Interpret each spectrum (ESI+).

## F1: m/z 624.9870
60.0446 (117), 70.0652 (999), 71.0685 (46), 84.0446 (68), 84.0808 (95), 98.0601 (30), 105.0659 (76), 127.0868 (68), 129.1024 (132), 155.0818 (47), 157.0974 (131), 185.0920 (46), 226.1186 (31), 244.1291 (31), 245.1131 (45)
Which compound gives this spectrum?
Small ions: 157.0974 C7H13N2O2+, 129.1024 C6H13N2O+, 127.0868 C6H11N2O+, 105.0659 C3H9N2O2+, 84.0808 C5H10N+, 84.0446 C4H6NO+, 70.0652 C4H8N+, 60.0446 C2H6NO+. Commonly read as 70.0652 (proline immonium), though other structures fit. No confident formula. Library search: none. It comes off at 3.0 min.

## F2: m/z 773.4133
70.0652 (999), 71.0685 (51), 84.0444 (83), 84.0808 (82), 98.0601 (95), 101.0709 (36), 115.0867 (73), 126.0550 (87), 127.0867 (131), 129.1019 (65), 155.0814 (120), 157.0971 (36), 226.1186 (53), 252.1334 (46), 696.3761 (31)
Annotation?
Small ions: 155.0814 C7H11N2O2+, 129.1019 C6H13N2O+, 127.0867 C6H11N2O+, 126.0550 C6H8NO2+, 115.0867 C5H11N2O+, 98.0601 C5H8NO+, 84.0808 C5H10N+, 84.0444 C4H6NO+, 70.0652 C4H8N+. Commonly read as 70.0652 (proline immonium), though other structures fit. No confident formula. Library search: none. It comes off at 3.4 min.

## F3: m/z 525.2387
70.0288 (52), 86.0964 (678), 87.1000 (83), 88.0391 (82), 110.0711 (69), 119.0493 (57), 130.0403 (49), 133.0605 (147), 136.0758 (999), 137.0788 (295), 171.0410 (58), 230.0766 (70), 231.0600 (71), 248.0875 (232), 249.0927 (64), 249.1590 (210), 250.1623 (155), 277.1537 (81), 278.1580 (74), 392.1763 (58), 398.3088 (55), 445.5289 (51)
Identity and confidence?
[M+H]+ of C23H33N5O9; a weak lead is CC(C)CC(NC(=O)C(N)Cc1ccc(O)cc1)C(=O)NC(CC(=O)O)C(=O)NC(CC(N)=O)C(=O)O or something close to it. What was isolated is the M+1 isotope of that ion. It comes off at 2.8 min.

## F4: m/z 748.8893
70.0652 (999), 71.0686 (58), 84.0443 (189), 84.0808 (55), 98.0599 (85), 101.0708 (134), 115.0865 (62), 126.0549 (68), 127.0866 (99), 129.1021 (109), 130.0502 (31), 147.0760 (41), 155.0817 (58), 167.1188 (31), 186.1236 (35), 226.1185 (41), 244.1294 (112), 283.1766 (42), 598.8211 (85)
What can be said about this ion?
Small ions: 155.0817 C7H11N2O2+, 129.1021 C6H13N2O+, 127.0866 C6H11N2O+, 126.0549 C6H8NO2+, 115.0865 C5H11N2O+, 101.0708 C4H9N2O+, 98.0599 C5H8NO+, 84.0808 C5H10N+, 84.0443 C4H6NO+, 70.0652 C4H8N+. Commonly read as 84.0443 (glutamate or glutamine fragment), 70.0652 (proline immonium), though other structures fit. No confident formula. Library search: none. It comes off at 3.2 min.

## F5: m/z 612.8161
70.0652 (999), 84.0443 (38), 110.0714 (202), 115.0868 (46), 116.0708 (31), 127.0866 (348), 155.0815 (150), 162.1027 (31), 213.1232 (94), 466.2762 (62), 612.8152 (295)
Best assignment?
Small ions: 155.0815 C7H11N2O2+, 127.0866 C6H11N2O+, 110.0714 C5H8N3+, 70.0652 C4H8N+. Commonly read as 110.0714 (histidine immonium), 70.0652 (proline immonium), though other structures fit. No confident formula. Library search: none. It comes off at 3.0 min.

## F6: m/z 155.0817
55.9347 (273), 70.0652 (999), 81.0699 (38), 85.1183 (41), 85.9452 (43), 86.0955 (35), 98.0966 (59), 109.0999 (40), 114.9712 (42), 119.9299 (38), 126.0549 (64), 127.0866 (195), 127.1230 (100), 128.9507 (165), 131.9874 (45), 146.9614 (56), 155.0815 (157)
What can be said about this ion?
Composition C7H11N2O2+; not identified further. It comes off at 1.2 min.
Peaks: 155.0815 C7H11N2O2+ (precursor) | 127.0866 C6H11N2O+ | 126.0549 C6H8NO2+ | 70.0652 C4H8N+
Possible structures (probability): H-pro-gly-oh, O=C(O)CNC(=O)C1CCCN1 as [M+H-H2O]+, p=0.30 | Cyclo-prolylglycine, O=C1NCC(=O)N2CCCC12 as [M+H]+, p=0.15 | other, p=0.55

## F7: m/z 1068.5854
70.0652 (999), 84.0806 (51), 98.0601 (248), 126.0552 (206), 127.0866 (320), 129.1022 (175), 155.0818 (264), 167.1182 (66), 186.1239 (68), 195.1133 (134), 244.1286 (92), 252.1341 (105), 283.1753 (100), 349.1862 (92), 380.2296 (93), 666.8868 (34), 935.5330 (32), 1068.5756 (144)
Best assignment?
Small ions: 167.1182 C9H15N2O+, 155.0818 C7H11N2O2+, 129.1022 C6H13N2O+, 127.0866 C6H11N2O+, 126.0552 C6H8NO2+, 98.0601 C5H8NO+, 84.0806 C5H10N+, 70.0652 C4H8N+. Commonly read as 70.0652 (proline immonium), though other structures fit. No confident formula. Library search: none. It comes off at 3.1 min.

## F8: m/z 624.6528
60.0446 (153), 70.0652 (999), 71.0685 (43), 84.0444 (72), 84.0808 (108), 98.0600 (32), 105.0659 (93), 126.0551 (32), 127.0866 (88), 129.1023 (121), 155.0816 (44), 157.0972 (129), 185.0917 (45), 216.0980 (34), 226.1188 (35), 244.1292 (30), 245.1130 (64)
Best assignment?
Small ions: 157.0972 C7H13N2O2+, 129.1023 C6H13N2O+, 127.0866 C6H11N2O+, 105.0659 C3H9N2O2+, 84.0808 C5H10N+, 84.0444 C4H6NO+, 70.0652 C4H8N+, 60.0446 C2H6NO+. Commonly read as 70.0652 (proline immonium), though other structures fit. No confident formula. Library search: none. It comes off at 3.0 min.

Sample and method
Species: Homo sapiens
MS platform: Q Exactive
This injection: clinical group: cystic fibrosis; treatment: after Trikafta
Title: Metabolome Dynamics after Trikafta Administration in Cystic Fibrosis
